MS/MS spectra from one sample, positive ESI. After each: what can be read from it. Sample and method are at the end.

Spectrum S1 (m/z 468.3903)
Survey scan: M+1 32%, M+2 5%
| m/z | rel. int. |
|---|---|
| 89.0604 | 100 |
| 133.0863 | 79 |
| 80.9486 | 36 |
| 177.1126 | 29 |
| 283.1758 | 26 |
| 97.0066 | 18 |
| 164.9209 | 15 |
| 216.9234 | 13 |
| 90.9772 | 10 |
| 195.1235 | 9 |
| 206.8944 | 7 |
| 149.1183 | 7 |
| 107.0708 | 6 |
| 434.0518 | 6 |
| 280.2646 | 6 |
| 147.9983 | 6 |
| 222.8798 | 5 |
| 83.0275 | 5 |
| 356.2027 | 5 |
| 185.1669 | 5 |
Likely formula C24H50O7 ([M+NH4]+, ion C24H54NO7+). RT = 159 s CE 27.5.
Ranked candidates for C24H50O7 [M+NH4]+: Hexaethylene glycol monododecyl ether, CCCCCCCCCCCCOCCOCCOCCOCCOCCOCCO (19%) | other (81%)
Peak formulas, by exact mass: 107.0708 C4H11O3+ | 149.1183 C7H17O3+ | 195.1235 C8H19O5+ | 283.1758 C12H27O7+

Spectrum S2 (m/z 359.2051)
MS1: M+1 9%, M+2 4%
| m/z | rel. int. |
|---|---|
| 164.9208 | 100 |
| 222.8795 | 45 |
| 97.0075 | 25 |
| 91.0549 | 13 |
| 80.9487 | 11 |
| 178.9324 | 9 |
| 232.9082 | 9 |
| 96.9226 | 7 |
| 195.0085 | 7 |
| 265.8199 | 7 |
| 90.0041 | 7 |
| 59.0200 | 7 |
Best ion formula, uncertain: C21H28NO4+. The selected precursor is its M+1 isotope peak. RT = 159 s CE 27.5.

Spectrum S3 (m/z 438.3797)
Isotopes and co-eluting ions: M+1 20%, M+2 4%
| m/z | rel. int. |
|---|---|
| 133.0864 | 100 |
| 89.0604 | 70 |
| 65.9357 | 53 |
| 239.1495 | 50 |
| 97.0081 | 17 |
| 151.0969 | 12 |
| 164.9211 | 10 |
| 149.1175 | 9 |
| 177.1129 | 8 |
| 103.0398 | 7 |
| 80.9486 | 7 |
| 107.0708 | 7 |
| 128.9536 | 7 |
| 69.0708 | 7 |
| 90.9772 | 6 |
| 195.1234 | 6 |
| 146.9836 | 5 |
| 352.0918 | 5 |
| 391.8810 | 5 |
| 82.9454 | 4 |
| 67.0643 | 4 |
Likely formula C23H48O6 ([M+NH4]+, ion C23H52NO6+). Class: Organooxygen compounds. RT = 160 s CE 27.5.
Ranked candidates for C23H48O6 [M+NH4]+: 2-[2-[2-[2-(2-tridecoxyethoxy)ethoxy]ethoxy]ethoxy]ethanol, CCCCCCCCCCCCCOCCOCCOCCOCCOCCO (30%) | CCCCCCCCCCCC(C)OCCOCCOCCOCCOCCO (in silico) (7%) | other (63%)
Peak formulas, by exact mass: 69.0708 C5H9+ | 103.0398 C4H7O3+ | 107.0708 C4H11O3+ | 149.1175 C7H17O3+ | 151.0969 C6H15O4+ | 195.1234 C8H19O5+ | 239.1495 C10H23O6+

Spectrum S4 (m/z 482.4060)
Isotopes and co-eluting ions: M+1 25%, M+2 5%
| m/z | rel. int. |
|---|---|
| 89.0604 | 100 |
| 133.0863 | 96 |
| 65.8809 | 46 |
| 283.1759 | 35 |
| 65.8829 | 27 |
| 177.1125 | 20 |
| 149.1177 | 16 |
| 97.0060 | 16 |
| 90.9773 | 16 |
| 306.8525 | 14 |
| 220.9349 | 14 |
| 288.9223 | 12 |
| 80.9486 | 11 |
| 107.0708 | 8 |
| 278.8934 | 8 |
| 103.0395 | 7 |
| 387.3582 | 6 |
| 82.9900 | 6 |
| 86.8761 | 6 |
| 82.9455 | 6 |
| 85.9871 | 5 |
Likely formula C25H52O7 ([M+NH4]+, ion C25H56NO7+). This scan alone may not settle the call. RT = 161 s CE 27.5.
Ranked candidates for C25H52O7 [M+NH4]+: CCCCCCCCCCCCCOCCOCCOCCOCCOCCOCCO (26%) | CC(C)CCCCCCCCCCOCCOCCOCCOCCOCCOCCO (4%) | CCCCCCCCCCCC(C)OCCOCCOCCOCCOCCOCCO (in silico) (3%) | other (67%)
Peak formulas, by exact mass: 103.0395 C4H7O3+ | 107.0708 C4H11O3+ | 149.1177 C7H17O3+ | 283.1759 C12H27O7+

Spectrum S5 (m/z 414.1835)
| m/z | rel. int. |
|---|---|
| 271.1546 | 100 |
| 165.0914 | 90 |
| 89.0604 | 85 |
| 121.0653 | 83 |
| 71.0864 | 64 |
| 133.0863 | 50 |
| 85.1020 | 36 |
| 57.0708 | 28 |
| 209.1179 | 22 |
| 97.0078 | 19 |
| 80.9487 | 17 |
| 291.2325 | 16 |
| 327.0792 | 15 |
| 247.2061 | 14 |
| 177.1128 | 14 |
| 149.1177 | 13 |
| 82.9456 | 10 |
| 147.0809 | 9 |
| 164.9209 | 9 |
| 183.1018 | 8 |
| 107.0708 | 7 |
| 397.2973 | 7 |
Low-mass fragments fit 149.1177 C7H17O3+, 133.0863 C6H13O3+, 121.0653 C8H9O+, 107.0708 C4H11O3+, 89.0604 C4H9O2+, 85.1020 C6H13+, 71.0864 C5H11+. The spectrum may be mixed. RT = 161 s CE 27.5.

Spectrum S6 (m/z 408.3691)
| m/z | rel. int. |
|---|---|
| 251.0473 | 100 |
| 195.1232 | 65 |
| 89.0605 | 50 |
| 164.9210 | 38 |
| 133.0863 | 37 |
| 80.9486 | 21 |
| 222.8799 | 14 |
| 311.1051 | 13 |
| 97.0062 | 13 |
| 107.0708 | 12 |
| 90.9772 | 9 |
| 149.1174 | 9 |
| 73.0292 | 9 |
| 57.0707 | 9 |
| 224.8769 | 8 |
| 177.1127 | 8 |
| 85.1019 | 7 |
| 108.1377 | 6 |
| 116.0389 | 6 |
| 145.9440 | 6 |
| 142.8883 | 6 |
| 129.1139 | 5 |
Best ion formula, uncertain: C22H50NO5+. Some main peaks are unassigned, so the spectrum may be mixed. The spectrum may be mixed. RT = 162 s CE 27.5.

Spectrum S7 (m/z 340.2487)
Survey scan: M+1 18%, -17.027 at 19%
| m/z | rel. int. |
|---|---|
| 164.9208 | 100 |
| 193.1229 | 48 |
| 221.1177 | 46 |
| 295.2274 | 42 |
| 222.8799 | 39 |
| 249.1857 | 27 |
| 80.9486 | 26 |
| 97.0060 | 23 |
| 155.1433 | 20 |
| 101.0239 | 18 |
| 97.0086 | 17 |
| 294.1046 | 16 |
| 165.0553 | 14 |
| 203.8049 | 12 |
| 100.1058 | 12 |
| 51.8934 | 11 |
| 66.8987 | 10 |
Best ion formula, uncertain: C19H34NO4+. This scan alone may not settle the call. Some main peaks are unassigned, so the spectrum may be mixed. RT = 162 s CE 27.5.

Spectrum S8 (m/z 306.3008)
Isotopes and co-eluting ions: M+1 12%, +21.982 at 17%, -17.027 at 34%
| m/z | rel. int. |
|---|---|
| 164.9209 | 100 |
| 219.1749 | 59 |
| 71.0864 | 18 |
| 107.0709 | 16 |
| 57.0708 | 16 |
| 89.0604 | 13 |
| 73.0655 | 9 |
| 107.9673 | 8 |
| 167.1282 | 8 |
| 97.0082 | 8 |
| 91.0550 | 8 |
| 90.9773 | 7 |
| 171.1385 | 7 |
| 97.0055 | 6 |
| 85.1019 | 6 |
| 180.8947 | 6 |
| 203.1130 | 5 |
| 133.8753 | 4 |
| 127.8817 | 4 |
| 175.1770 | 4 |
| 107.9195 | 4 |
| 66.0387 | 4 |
Likely formula C17H36O3 ([M+NH4]+, ion C17H40NO3+). Some main peaks are unassigned, so the spectrum may be mixed. RT = 162 s CE 27.5.

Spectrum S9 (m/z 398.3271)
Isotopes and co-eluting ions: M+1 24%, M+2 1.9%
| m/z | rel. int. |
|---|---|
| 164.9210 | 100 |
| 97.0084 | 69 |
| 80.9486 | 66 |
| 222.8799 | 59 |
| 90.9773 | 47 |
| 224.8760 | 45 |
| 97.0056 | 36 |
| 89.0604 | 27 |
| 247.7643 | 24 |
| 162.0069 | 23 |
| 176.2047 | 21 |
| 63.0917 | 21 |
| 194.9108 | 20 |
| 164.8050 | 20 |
Ion formula C23H44NO4+; adduct and structure open. This scan alone may not settle the call. Some main peaks are unassigned, so the spectrum may be mixed. RT = 163 s CE 27.5.

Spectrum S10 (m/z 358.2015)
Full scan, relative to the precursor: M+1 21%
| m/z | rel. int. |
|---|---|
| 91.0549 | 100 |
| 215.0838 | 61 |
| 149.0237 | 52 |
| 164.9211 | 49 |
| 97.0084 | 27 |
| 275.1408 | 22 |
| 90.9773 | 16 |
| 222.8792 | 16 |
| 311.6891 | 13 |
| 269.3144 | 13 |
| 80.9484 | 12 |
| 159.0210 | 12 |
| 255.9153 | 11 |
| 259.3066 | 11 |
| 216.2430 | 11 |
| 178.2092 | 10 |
Best ion formula, uncertain: C21H28NO4+. This scan alone may not settle the call. Some main peaks are unassigned, so the spectrum may be mixed. RT = 163 s CE 27.5.

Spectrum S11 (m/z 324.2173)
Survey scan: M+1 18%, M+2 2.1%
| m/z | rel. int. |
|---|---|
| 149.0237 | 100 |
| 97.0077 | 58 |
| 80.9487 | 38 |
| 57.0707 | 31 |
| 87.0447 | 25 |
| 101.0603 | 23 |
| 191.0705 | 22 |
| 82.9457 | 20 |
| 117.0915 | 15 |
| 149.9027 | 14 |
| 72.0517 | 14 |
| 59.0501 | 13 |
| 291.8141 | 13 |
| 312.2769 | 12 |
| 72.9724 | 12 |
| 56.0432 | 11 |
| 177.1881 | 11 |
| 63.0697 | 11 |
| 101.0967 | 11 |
Ion formula C18H30NO4+; adduct and structure open. This scan alone may not settle the call. Some main peaks are unassigned, so the spectrum may be mixed. RT = 163 s CE 27.5.

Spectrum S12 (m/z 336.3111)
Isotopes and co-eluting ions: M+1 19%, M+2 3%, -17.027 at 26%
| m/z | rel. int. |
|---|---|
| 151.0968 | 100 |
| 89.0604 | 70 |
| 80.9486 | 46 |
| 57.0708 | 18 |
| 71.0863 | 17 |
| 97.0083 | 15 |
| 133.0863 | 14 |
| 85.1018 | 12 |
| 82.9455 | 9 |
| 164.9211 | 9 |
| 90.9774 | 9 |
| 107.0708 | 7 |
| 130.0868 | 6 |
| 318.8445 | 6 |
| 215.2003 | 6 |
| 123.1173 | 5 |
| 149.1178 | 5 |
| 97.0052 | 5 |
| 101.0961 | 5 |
[M+NH4]+ of C18H38O4; probably Triethylene Glycol Monododecyl Ether, CCCCCCCCCCCCOCCOCCOCCO or a near isomer. Class: Organooxygen compounds. RT = 164 s CE 27.5.
Ranked candidates for C18H38O4 [M+NH4]+: Triethylene Glycol Monododecyl Ether, CCCCCCCCCCCCOCCOCCOCCO (75%) | 2-[2-(2-dodecan-2-yloxyethoxy)ethoxy]ethanol, CCCCCCCCCCC(C)OCCOCCOCCO (5%) | 2-[2-(2-dodecan-3-yloxyethoxy)ethoxy]ethanol, CCCCCCCCCC(CC)OCCOCCOCCO (4%) | other (16%)
Peak formulas, by exact mass: 57.0708 C4H9+ | 71.0863 C5H11+ | 85.1018 C6H13+ | 101.0961 C6H13O+ | 107.0708 C4H11O3+ | 123.1173 C9H15+ | 149.1178 C7H17O3+ | 151.0968 C6H15O4+

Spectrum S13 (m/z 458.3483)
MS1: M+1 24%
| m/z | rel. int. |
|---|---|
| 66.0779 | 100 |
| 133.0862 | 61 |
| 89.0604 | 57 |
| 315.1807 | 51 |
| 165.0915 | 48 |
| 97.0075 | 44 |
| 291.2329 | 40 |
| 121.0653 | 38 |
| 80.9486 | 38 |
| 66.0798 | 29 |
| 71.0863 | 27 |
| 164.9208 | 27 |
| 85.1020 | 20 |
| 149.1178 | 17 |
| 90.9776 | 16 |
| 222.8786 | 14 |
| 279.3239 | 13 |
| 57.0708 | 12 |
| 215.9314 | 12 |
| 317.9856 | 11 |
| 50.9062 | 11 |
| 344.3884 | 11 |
Likely formula C25H44O6 ([M+NH4]+, ion C25H48NO6+). Some main peaks are unassigned, so the spectrum may be mixed. RT = 164 s CE 27.5.

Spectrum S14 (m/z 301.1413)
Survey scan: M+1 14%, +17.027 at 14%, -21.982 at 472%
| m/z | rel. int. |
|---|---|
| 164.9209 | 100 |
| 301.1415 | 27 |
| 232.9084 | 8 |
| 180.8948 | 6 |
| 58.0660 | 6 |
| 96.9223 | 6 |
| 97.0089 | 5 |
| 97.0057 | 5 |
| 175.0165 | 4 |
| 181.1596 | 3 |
Ion formula C16H22NaO4+; adduct and structure open. This ion alone may not settle the call. Some main peaks are unassigned, so the spectrum may be mixed. RT = 164 s CE 27.5.

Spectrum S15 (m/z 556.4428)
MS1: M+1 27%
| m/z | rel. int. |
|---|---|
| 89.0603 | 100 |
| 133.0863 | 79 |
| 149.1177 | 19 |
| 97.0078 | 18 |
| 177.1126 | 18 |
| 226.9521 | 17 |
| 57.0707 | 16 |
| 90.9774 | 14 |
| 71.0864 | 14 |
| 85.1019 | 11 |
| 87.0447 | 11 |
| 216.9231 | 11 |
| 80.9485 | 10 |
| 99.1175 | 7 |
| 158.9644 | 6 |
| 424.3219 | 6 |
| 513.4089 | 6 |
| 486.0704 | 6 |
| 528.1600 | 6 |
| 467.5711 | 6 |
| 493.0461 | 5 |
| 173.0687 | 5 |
Tentatively Octaethylene glycol monododecyl ether, CCCCCCCCCCCCOCCOCCOCCOCCOCCOCCOCCOCCO or a related isomer (C28H58O9, [M+NH4]+). Class: Organooxygen compounds. RT = 165 s CE 27.5.
Ranked candidates for C28H58O9 [M+NH4]+: Octaethylene glycol monododecyl ether, CCCCCCCCCCCCOCCOCCOCCOCCOCCOCCOCCOCCO (54%) | CCCCCCOCCOCCOCCOCCOCCOCCOCCOCCOCCCCCC (5%) | CCCCCCCCCCCCC(O)COCCOCCOCCOCCOCCOCCOCCO (3%) | CCCCCCCOCCOCCOCCOCCOCCOCCOCCOCCOCCCCC (3%) | other (35%)
Peak formulas, by exact mass: 57.0707 C4H9+ | 71.0864 C5H11+ | 85.1019 C6H13+ | 87.0447 C4H7O2+ | 89.0603 C4H9O2+ | 99.1175 C7H15+ | 133.0863 C6H13O3+ | 149.1177 C7H17O3+ | 177.1126 C8H17O4+

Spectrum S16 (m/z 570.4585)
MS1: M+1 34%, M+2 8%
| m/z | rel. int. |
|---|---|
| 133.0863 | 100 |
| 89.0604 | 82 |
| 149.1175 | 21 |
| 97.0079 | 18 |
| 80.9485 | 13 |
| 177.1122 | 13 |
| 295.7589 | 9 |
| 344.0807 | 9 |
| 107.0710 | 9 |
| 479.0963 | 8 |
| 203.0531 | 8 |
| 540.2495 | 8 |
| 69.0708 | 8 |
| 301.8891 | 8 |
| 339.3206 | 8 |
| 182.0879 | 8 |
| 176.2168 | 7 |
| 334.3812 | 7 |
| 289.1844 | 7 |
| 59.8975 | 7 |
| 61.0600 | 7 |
Likely formula C29H60O9 ([M+NH4]+, ion C29H64NO9+). Class: Organooxygen compounds. This scan alone may not settle the call. RT = 165 s CE 27.5.
Ranked candidates for C29H60O9 [M+NH4]+: CCCCCCCCCCCCCOCCOCCOCCOCCOCCOCCOCCOCCO (43%) | CC(C)CCCCCCCCCCOCCOCCOCCOCCOCCOCCOCCOCCO (6%) | other (51%)
Peak formulas, by exact mass: 69.0708 C5H9+ | 89.0604 C4H9O2+ | 107.0710 C4H11O3+ | 133.0863 C6H13O3+ | 149.1175 C7H17O3+ | 177.1122 C8H17O4+

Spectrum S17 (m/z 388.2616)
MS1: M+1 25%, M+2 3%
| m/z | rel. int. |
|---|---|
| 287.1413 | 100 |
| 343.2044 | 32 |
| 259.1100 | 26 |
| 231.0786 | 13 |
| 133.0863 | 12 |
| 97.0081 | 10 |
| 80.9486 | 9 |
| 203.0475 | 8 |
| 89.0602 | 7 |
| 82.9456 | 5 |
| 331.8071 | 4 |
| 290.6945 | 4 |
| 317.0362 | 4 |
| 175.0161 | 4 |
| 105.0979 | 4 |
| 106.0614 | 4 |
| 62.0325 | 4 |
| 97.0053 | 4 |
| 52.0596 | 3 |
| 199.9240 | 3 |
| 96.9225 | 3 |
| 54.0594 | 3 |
Likely formula C20H35O4P ([M+NH4]+, ion C20H39NO4P+). RT = 166 s CE 27.5.
Peak formulas, by exact mass: 203.0475 C8H12O4P+ | 231.0786 C10H16O4P+ | 259.1100 C12H20O4P+ | 287.1413 C14H24O4P+ | 343.2044 C18H32O4P+

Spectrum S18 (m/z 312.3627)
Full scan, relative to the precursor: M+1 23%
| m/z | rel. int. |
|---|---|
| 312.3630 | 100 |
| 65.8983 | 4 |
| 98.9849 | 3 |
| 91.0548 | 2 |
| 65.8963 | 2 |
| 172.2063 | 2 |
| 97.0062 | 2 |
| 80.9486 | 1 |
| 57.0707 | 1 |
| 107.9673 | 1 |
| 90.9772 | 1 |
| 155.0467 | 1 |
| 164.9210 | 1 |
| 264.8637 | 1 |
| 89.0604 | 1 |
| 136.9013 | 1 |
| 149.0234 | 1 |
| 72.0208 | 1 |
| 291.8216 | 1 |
Low-mass fragments fit 172.2063 C11H26N+, 91.0548 C7H7+, 89.0604 C4H9O2+. RT = 166 s CE 27.5.

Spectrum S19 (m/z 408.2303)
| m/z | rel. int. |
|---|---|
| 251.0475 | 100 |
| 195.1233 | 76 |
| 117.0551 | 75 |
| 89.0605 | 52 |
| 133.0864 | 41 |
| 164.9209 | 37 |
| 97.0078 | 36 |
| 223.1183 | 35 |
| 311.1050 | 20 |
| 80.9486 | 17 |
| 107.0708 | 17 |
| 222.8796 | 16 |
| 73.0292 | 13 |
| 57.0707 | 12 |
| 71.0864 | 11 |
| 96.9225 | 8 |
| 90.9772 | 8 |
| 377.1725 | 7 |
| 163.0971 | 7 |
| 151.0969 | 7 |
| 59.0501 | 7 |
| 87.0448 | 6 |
Low-mass fragments fit 163.0971 C7H15O4+, 151.0969 C6H15O4+, 133.0864 C6H13O3+, 117.0551 C5H9O3+, 107.0708 C4H11O3+, 89.0605 C4H9O2+, 87.0448 C4H7O2+, 73.0292 C3H5O2+, 71.0864 C5H11+. The spectrum may be mixed. RT = 166 s CE 27.5.

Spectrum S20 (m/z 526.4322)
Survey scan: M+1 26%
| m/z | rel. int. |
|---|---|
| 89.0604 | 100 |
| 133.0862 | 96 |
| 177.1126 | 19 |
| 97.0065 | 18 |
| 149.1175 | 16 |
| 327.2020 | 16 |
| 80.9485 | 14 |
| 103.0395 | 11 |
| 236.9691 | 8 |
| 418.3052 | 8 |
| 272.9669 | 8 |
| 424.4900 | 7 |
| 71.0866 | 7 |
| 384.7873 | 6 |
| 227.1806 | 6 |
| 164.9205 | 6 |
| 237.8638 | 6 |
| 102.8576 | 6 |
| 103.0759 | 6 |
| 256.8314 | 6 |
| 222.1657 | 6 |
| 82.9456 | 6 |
Likely formula C27H56O8 ([M+NH4]+, ion C27H60NO8+). Class: Organooxygen compounds. RT = 166 s CE 27.5.
Ranked candidates for C27H56O8 [M+NH4]+: CCCCCCCCCCCCCOCCOCCOCCOCCOCCOCCOCCO (26%) | CC(C)CCCCCCCCCCOCCOCCOCCOCCOCCOCCOCCO (7%) | CCCCCCCCCCCC(C)OCCOCCOCCOCCOCCOCCOCCO (in silico) (4%) | other (63%)
Peak formulas, by exact mass: 71.0866 C5H11+ | 103.0395 C4H7O3+ | 103.0759 C5H11O2+ | 149.1175 C7H17O3+ | 227.1806 C17H23+ | 327.2020 C14H31O8+

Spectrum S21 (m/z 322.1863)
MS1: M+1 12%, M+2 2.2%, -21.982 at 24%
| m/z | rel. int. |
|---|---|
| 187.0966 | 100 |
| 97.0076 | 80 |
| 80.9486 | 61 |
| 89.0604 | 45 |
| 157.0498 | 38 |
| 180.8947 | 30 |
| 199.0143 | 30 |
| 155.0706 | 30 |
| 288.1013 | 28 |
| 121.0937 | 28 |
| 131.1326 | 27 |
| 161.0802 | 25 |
Low-mass fragments fit 89.0604 C4H9O2+. RT = 166 s CE 27.5.

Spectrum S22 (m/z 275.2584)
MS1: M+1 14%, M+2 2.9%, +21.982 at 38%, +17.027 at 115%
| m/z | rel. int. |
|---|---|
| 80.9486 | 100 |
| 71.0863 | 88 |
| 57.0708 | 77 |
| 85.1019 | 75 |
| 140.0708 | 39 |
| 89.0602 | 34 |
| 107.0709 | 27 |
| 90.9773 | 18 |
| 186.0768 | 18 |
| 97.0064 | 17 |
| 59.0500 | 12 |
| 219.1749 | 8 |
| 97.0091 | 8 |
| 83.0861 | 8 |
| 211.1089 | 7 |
Ion formula C16H35O3+; adduct and structure open. Class: Organooxygen compounds. RT = 166 s CE 27.5.
Peak formulas, by exact mass: 57.0708 C4H9+ | 59.0500 C3H7O+ | 71.0863 C5H11+ | 83.0861 C6H11+ | 85.1019 C6H13+ | 107.0709 C4H11O3+

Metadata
Source: Homo sapiens
Instrument: Thermo Q Exactive Orbitrap
Study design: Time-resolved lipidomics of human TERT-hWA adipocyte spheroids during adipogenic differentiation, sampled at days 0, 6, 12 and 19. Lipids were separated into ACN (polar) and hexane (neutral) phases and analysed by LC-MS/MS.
Run details: strain: TERT-hWA; extract: hexane phase; material: Adipocyte spheroids; method: hexane phase; reversed phase C18; positive mode; treatment: adipogenic differentiation cocktail; time: day 6
Dataset: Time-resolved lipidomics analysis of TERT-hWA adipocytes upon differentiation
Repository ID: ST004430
